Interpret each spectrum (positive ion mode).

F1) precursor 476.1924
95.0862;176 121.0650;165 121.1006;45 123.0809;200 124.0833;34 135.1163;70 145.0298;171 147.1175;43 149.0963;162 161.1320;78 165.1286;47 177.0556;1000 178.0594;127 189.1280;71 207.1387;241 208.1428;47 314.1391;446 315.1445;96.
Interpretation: Tentatively COc1cc(C=CC(=O)NCCc2ccc(O)cc2)ccc1OC1OC(CO)C(O)C(O)C1O or a related isomer (C24H29NO9, [M+H]+). RT 3.7 min.
Peaks:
- 95.0862 C7H11+
- 121.0650 C8H9O+
- 123.0809 C8H11O+
- 145.0298 C9H5O2+
- 147.1175 C11H15+
- 149.0963 C10H13O+
- 165.1286 C11H17O+
- 177.0556 C10H9O3+
- 189.1280 C13H17O+
- 207.1387 C13H19O2+
- 314.1391 C18H20NO4+
Chance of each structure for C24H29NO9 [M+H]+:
- N-feruloyl tyramine-4-O-glucoside, COc1cc(C=CC(=O)NCCc2ccc(OC3OC(CO)C(O)C(O)C3O)cc2)ccc1O 23%
- COc1cc(C=CC(=O)NCCc2ccc(O)cc2)ccc1OC1OC(CO)C(O)C(O)C1O 13%
- none of these 64%

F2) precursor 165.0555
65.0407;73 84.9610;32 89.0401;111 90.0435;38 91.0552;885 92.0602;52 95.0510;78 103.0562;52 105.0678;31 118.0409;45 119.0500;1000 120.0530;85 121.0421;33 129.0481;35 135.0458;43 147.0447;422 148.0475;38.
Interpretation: Ion formula probably C9H9O3+. This spectrum alone may not be enough to confirm it. RT 2.1 min.
Peaks:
- 91.0552 C7H7+ (C2H2O3 lost)
- 119.0500 C8H7O+ (CH2O2 lost)
- 147.0447 C9H7O2+ (H2O lost)

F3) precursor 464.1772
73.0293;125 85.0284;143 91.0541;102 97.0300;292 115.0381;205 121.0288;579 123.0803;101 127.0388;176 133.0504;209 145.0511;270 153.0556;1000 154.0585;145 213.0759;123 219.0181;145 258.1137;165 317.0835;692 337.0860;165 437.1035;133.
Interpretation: [M+NH4]+ of C19H26O12; probably Gaultherin, COC(=O)c1ccccc1OC1OC(COC2OCC(O)C(O)C2O)C(O)C(O)C1O or a near isomer. RT 3.3 min.
Peaks:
- 73.0293 C3H5O2+
- 85.0284 C4H5O2+
- 91.0541 C7H7+
- 121.0288 C7H5O2+
- 123.0803 C8H11O+
- 127.0388 C6H7O3+
- 133.0504 C5H9O4+
- 145.0511 C6H9O4+
- 153.0556 C8H9O3+
- 213.0759 C10H13O5+
Chance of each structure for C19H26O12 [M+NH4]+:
- Gaultherin, COC(=O)c1ccccc1OC1OC(COC2OCC(O)C(O)C2O)C(O)C(O)C1O 28%
- none of these 72%

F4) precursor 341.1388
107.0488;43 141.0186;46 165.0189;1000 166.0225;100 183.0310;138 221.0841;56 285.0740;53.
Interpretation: [M+H]+ of C20H20O5; probably 6-Prenylnaringenin, CC(C)=CCc1c(O)cc2c(c1O)C(=O)CC(c1ccc(O)cc1)O2 or a near isomer. RT 4.9 min.
Peaks:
- 107.0488 C7H7O+
- 141.0186 C6H5O4+
- 165.0189 C8H5O4+
Chance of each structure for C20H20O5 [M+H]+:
- 8-Prenylnaringenin, CC(C)=CCc1c(O)cc(O)c2c1OC(c1ccc(O)cc1)CC2=O 30%
- 6-Prenylnaringenin, CC(C)=CCc1c(O)cc2c(c1O)C(=O)CC(c1ccc(O)cc1)O2 21%
- none of these 49%

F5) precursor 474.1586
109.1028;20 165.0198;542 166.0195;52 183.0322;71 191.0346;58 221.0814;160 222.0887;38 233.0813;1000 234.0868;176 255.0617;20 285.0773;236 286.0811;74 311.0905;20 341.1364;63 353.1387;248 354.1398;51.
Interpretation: Ion formula probably C24H28NO7S+. RT 4.9 min.
Peaks:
- 165.0198 C8H5O4+
- 191.0346 C10H7O4+
- 221.0814 C12H13O4+
- 233.0813 C13H13O4+
- 285.0773 C16H13O5+
- 353.1387 C21H21O5+

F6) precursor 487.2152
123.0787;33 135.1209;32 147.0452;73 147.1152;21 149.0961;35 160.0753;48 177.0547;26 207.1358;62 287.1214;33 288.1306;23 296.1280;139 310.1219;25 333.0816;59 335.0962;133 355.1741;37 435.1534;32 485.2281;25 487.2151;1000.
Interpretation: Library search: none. No confident formula. Losses from the precursor: C5H8O4 to 355.1741. RT 3.7 min.

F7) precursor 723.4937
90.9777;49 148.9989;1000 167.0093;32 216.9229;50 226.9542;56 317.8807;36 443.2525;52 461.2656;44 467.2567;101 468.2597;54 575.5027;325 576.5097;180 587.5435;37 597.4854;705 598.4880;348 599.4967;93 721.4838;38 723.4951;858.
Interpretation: Tentatively CCCCCC=CCC=CCCCCCCCC(=O)OCC(COP(=O)(O)OCC)OC(=O)CCCCCCCCCCCCCCC or a related isomer (C39H73O8P, [M+Na]+). RT 13.1 min.
Peaks:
- 148.9989 C2H7NaO4P+
- 461.2656 C21H43NaO7P+
- 467.2567 C23H41NaO6P+
- 575.5027 C35H68NaO4+
- 723.4951 precursor
Chance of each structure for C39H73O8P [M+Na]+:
- 1-palmitoyl-2-linoleoyl-glycero-3-phosphoethanol, CCCCCC=CCC=CCCCCCCCC(=O)OC(COC(=O)CCCCCCCCCCCCCCC)COP(=O)(O)OCC 30%
- CCCCCC=CCC=CCCCCCCCC(=O)OCC(COP(=O)(O)OCC)OC(=O)CCCCCCCCCCCCCCC 20%
- CCCCCC=CCC=CCCCCCCCC(=O)OC(COC(=O)C(C)CCCCCCCCCCCCC)COP(=O)(O)OCC 4%
- none of these 46%

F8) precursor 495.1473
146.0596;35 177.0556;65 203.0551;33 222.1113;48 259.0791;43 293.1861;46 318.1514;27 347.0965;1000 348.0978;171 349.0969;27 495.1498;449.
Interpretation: Tentatively 1-O-Cinnamoyl-gentiobiose, O=C(C=Cc1ccccc1)OC1OC(COC2OC(CO)C(O)C(O)C2O)C(O)C(O)C1O or a related isomer (C21H28O12, [M+Na]+). RT 3.4 min.
Peaks:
- 177.0556 C10H9O3+
- 259.0791 C9H16NaO7+
- 347.0965 C12H20NaO10+
- 495.1498 precursor
Chance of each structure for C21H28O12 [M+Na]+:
- 1-O-Cinnamoyl-gentiobiose, O=C(C=Cc1ccccc1)OC1OC(COC2OC(CO)C(O)C(O)C2O)C(O)C(O)C1O 63%
- none of these 37%

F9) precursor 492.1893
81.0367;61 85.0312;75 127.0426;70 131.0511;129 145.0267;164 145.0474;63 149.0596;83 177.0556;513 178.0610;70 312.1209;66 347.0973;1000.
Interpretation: Ion formula probably C24H30NO10+. This scan alone may not settle the call. RT 3.4 min.
Peaks:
- 149.0596 C9H9O2+
- 177.0556 C10H9O3+
- 347.0973 C14H19O10+

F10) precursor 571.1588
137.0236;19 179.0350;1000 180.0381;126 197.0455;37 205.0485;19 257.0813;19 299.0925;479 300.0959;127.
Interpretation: Ion formula probably C32H27O10+. RT 6.2 min.
Peaks:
- 179.0350 C9H7O4+
- 299.0925 C17H15O5+

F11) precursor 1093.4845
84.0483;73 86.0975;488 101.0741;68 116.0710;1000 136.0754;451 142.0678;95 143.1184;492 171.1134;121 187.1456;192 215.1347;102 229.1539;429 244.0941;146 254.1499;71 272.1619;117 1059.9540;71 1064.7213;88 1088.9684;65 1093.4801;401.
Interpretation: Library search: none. No confident formula. By mass alone: 116.0710 C5H10NO2+, 86.0975 C5H12N+. RT 5.2 min.

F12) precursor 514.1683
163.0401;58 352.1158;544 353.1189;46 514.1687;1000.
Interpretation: Likely formula C24H29NO10 ([M+Na]+, ion C24H29NNaO10+). Another ion of the same compound would help confirm this. RT 3.1 min.
Peaks:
- 163.0401 C9H7O3+
- 352.1158 C18H19NNaO5+
- 514.1687 precursor

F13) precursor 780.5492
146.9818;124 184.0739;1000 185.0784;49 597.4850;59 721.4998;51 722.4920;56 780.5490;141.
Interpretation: Ion formula probably C42H80NNaO8P+. Another ion of the same compound would help confirm this. RT 8.9 min.
Peaks:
- 146.9818 C2H5NaO4P+
- 780.5490 precursor

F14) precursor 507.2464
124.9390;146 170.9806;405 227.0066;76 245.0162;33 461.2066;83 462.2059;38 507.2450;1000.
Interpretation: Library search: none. Formula candidates: C24H45O5P2S+ (90% of fragment height). Losses from the precursor: C2H6O to 461.2066. RT 7.4 min.

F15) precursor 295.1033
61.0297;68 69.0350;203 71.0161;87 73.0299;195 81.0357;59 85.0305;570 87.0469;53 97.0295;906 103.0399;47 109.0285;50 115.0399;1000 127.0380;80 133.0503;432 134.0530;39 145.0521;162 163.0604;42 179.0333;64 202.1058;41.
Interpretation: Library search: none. No confident formula. Losses from the precursor: C6H10O5 to 133.0503, C6H12O6 to 115.0399. By mass alone: 115.0399 C5H7O3+, 97.0295 C5H5O2+. RT 4.5 min.

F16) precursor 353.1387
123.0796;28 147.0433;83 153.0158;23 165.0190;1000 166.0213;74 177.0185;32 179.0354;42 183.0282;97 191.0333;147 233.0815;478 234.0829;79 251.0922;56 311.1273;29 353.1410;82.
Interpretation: Likely formula C21H20O5 ([M+H]+, ion C21H21O5+). RT 7.0 min.
Peaks:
- 165.0190 C8H5O4+
- 179.0354 C9H7O4+
- 233.0815 C13H13O4+
- 251.0922 C13H15O5+
- 353.1410 precursor

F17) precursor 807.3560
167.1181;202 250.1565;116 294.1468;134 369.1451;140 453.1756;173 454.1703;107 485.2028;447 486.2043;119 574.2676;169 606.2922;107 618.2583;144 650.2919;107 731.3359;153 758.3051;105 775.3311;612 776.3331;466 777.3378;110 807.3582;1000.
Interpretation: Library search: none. No confident formula. Losses from the precursor: CH4O to 775.3311. RT 3.8 min.

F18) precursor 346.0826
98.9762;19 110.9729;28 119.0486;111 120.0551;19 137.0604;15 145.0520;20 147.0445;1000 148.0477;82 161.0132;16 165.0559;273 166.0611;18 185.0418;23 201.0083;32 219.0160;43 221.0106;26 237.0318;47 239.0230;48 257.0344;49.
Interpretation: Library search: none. No confident formula. RT 2.0 min.

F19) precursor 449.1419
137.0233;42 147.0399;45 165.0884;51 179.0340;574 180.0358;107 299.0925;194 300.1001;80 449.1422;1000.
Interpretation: Ion formula probably C20H26NaO10+. Another ion of the same compound would help confirm this. RT 3.9 min.
Peaks:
- 137.0233 C7H5O3+
- 179.0340 C9H7O4+
- 299.0925 C17H15O5+
- 449.1422 precursor

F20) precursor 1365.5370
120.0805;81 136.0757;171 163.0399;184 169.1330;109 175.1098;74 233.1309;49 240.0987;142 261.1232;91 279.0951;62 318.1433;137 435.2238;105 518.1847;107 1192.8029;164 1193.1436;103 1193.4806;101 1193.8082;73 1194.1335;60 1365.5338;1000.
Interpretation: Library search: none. No confident formula. By mass alone: 120.0805 C8H10N+. RT 4.6 min.

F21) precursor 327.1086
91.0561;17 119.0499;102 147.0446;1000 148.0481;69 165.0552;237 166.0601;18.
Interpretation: [M+H]+ of C15H18O8; probably Coumaroyl Hexoside, O=C(C=Cc1ccc(O)cc1)OC1OC(CO)C(O)C(O)C1O or a near isomer. RT 2.0 min.
Peaks:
- 119.0499 C8H7O+
- 147.0446 C9H7O2+
- 165.0552 C9H9O3+
Chance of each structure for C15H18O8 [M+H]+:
- Coumaroyl Hexoside, O=C(C=Cc1ccc(O)cc1)OC1OC(CO)C(O)C(O)C1O 16%
- O=C(O)C=Cc1ccc(OC2OC(CO)C(O)C(O)C2O)cc1 7%
- O=C(C=Cc1ccccc1O)OC1OC(CO)C(O)C(O)C1O 4%
- O=C(C=Cc1ccc(O)cc1)OCC1OC(O)C(O)C(O)C1O 3%
- O=c1ccc2c(o1)CC(OC1OC(CO)C(O)C(O)C1O)C=C2 3%
- none of these 67%

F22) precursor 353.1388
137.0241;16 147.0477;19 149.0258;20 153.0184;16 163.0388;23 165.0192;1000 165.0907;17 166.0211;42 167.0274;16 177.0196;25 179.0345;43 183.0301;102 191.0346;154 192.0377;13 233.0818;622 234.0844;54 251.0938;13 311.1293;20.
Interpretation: Likely formula C21H20O5 ([M+H]+, ion C21H21O5+). RT 6.4 min.
Peaks:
- 165.0192 C8H5O4+
- 179.0345 C9H7O4+
- 183.0301 C8H7O5+
- 191.0346 C10H7O4+
- 233.0818 C13H13O4+

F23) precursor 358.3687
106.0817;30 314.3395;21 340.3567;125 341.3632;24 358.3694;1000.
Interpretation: Ion formula C22H48NO2+; adduct and structure open. This scan alone may not settle the call. RT 7.8 min.

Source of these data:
Source given for the study: food metagenome
Acquired on: maXis
Material: tomato
Extract: ethanol
Method: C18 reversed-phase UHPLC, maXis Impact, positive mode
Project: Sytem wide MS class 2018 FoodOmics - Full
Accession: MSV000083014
